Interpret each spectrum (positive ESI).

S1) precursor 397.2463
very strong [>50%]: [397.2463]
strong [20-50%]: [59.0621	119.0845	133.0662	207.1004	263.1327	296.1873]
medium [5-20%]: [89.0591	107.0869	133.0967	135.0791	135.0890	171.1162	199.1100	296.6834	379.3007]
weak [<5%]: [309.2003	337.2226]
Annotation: Small ions: 133.0967 C5H13N2O2+, 89.0591 C4H9O2+. Observed at 90 s.

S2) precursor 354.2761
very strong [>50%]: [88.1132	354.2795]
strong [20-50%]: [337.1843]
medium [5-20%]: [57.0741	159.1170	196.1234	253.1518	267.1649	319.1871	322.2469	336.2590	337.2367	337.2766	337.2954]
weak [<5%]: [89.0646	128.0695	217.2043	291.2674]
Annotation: Small ions: 159.1170 C12H15+, 88.1132 C5H14N+. Formula candidates: C24H36NO+ (score 0.18, explains 39%). Observed at 69 s.

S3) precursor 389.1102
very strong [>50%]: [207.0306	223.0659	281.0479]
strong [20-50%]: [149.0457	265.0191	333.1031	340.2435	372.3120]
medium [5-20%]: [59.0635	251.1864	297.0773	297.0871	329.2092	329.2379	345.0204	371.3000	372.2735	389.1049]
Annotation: Reads as siloxane background ion. Confidence 0.95. Observed at 84 s.

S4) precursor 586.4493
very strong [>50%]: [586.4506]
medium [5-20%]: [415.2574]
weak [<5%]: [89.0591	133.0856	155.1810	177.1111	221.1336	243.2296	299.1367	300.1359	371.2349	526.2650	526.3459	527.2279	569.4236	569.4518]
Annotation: Neutral losses: NH3 to 569.4236. Small ions: 89.0591 C4H9O2+. Observed at 78 s.

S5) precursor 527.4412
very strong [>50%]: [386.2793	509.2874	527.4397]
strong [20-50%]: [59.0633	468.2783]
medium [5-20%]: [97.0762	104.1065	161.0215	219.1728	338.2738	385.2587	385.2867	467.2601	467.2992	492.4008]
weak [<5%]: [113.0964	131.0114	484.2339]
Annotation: Small ions: 104.1065 C5H14NO+, 97.0762 C5H9N2+. Observed at 82 s.

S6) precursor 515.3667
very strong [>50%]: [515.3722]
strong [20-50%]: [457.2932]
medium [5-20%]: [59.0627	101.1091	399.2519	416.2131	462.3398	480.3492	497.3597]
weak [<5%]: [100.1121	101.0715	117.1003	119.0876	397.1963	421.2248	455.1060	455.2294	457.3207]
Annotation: Small ions: 101.0715 C4H9N2O+, 100.1121 C6H14N+. Observed at 70 s.

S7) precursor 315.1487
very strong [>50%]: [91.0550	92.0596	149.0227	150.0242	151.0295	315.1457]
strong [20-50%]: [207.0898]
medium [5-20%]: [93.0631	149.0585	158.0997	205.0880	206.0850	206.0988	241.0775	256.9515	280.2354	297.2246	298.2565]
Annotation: Best ion formula, uncertain: C19H21O4+. The selected precursor is its M+2 isotope peak. Observed at 64 s.

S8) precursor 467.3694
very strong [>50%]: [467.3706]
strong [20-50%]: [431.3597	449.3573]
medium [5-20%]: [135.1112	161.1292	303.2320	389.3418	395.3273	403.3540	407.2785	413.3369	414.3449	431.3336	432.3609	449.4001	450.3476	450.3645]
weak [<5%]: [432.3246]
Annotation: Best ion formula, uncertain: C28H51O5+. This scan alone may not settle the call. Observed at 90 s.

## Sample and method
Method: reversed-phase LC-MS QTOF positive mode
Run type: pooled QC
Project: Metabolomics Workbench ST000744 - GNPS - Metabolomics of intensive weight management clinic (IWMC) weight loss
